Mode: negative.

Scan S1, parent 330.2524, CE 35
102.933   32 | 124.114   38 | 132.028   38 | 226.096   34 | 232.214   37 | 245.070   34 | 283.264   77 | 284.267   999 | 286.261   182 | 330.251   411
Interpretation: The ion is C22H33O2-. What was isolated is the M+1 isotope of that ion. It comes off at 10.9 min.

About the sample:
Species: Homo sapiens
Acquired on: Thermo Fusion Tribrid Orbitrap
Study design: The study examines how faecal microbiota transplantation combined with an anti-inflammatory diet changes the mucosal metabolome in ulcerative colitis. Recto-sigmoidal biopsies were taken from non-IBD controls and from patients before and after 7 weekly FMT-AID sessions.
Treatment: after FMT-AID
Clinical group: ulcerative colitis
Material: colon biopsy
Run details: factor: Post-FMT; chromatography: Reversed phase; ACQUITY UPLC CSH C18 (100 x 1 mm, 1.7 um)
Data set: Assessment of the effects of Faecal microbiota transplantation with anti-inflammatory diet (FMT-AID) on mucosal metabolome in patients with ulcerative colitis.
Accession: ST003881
